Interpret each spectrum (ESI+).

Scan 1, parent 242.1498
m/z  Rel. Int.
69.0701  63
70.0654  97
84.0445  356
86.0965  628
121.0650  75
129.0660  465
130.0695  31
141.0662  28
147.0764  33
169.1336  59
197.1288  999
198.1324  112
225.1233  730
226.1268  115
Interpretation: [M+H]+ of C11H19N3O3; a weak lead is CC(C)CC1NC(=O)C(CCC(N)=O)NC1=O or something close to it. Class: Carboxylic acids and derivatives. Estimated probability 0.63. tR 1.1 min.
Candidates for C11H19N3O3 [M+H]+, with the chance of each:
0.63 CC(C)CC1NC(=O)C(CCC(N)=O)NC1=O
0.03 3-(5-butan-2-yl-3,6-dioxopiperazin-2-yl)propanamide, CCC(C)C1NC(=O)C(CCC(N)=O)NC1=O (in silico)
0.34 other
Annotated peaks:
225.1233 = C11H17N2O3+
197.1288 = C10H17N2O2+
169.1336 = C9H17N2O+
129.0660 = C5H9N2O2+
121.0650 = C8H9O+
86.0965 = C5H12N+
84.0445 = C4H6NO+
70.0654 = C4H8N+
69.0701 = C5H9+

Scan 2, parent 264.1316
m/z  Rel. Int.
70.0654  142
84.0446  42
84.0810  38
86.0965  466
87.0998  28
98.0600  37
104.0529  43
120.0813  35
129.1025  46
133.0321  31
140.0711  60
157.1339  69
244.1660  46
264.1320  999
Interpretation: C11H19N3NaO3+; most likely C11H19N3O3 as [M+Na]+. No structure assigned. Class: Carboxylic acids and derivatives. Another ion of the same compound would help confirm this. Estimated probability 0.89. tR 1.1 min.
Annotated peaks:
264.1320 = C11H19N3NaO3+ (precursor)
157.1339 = C8H17N2O+
140.0711 = C7H10NO2+
129.1025 = C6H13N2O+
120.0813 = C8H10N+
98.0600 = C5H8NO+
86.0965 = C5H12N+
84.0810 = C5H10N+
84.0446 = C4H6NO+
70.0654 = C4H8N+

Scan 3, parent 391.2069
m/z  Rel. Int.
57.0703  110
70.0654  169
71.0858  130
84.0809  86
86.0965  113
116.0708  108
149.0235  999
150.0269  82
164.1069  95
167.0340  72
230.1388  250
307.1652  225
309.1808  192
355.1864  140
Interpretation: Tentative composition C17H31N2O8+. This spectrum alone may not be enough to confirm it. Estimated probability 0.60. tR 1.1 min.
Annotated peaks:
355.1864 = C17H27N2O6+
309.1808 = C16H25N2O4+
307.1652 = C16H23N2O4+
230.1388 = C11H20NO4+
167.0340 = C8H7O4+
164.1069 = C10H14NO+
149.0235 = C8H5O3+
116.0708 = C5H10NO2+
86.0965 = C5H12N+
84.0809 = C5H10N+
71.0858 = C5H11+
70.0654 = C4H8N+
57.0703 = C4H9+

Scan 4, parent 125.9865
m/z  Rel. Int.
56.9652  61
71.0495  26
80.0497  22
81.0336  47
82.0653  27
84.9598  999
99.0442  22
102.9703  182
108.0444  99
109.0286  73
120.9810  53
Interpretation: Reads as calcium adduct ion (CaC3H4NO2+). Estimated probability 0.65. tR 1.1 min.

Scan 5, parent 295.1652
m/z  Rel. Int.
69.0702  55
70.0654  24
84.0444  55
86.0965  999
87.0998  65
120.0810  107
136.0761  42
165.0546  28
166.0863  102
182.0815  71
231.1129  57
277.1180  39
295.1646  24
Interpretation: [M+H]+ of C15H22N2O4; a weak lead is H-Leu-Tyr-OH, CC(C)CC(N)C(=O)NC(Cc1ccc(O)cc1)C(=O)O or something close to it. Class: Carboxylic acids and derivatives. Estimated probability 0.56. tR 1.1 min.
Candidates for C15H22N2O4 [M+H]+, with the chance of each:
0.56 H-Leu-Tyr-OH, CC(C)CC(N)C(=O)NC(Cc1ccc(O)cc1)C(=O)O
0.11 Ile-Tyr, CCC(C)C(N)C(=O)NC(Cc1ccc(O)cc1)C(=O)O
0.33 other
Annotated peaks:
295.1646 = C15H23N2O4+ (precursor)
231.1129 = C13H15N2O2+
182.0815 = C9H12NO3+
166.0863 = C9H12NO2+
136.0761 = C8H10NO+
120.0810 = C8H10N+
86.0965 = C5H12N+
84.0444 = C4H6NO+
69.0702 = C5H9+

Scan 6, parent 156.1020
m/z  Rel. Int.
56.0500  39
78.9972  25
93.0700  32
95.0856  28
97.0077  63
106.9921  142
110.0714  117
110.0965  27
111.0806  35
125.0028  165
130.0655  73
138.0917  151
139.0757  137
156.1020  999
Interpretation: C8H14NO2+; most likely C8H13NO2 as [M+H]+. No structure assigned. tR 1.1 min.

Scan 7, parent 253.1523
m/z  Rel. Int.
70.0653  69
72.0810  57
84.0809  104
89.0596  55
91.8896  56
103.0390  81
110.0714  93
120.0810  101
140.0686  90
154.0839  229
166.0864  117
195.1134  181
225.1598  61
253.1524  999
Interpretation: Tentative composition C11H22N2NaO3+. May be an in-source fragment. Estimated probability 0.83. tR 1.1 min.
Annotated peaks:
253.1524 = C11H22N2NaO3+ (precursor)
166.0864 = C9H12NO2+
154.0839 = C6H13NNaO2+
140.0686 = C5H11NNaO2+
120.0810 = C8H10N+
103.0390 = C4H7O3+
84.0809 = C5H10N+
72.0810 = C4H10N+
70.0653 = C4H8N+

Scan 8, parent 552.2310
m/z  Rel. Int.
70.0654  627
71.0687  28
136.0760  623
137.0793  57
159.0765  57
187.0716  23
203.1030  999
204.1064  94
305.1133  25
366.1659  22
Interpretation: [M+H]+ of C24H33N5O10; a weak lead is CC(NC(=O)C(N)CC(=O)O)C(=O)NC(Cc1ccc(O)cc1)C(=O)N1CCCC1C(=O)NC(CO)C(=O)O or something close to it. Class: Polypeptides. Estimated probability 0.52. tR 1.1 min.
Candidates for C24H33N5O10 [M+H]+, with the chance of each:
0.24 CC(NC(=O)C(N)CC(=O)O)C(=O)NC(Cc1ccc(O)cc1)C(=O)N1CCCC1C(=O)NC(CO)C(=O)O
0.03 NCC(=O)NC(CCC(=O)O)C(=O)NC(Cc1ccc(O)cc1)C(=O)N1CCCC1C(=O)NC(CO)C(=O)O (in silico)
0.73 other
Annotated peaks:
203.1030 = C8H15N2O4+
159.0765 = C6H11N2O3+
136.0760 = C8H10NO+
70.0654 = C4H8N+

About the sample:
Organism: Lactobacillus gasseri
MS platform: Q Exactive
Preparation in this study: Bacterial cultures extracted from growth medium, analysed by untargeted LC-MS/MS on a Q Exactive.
Time: 72 h
Treatment: bile acids added
Material: bacterial culture
Strain: G000014425 | Lactobacillus gasseri MV-22
Study: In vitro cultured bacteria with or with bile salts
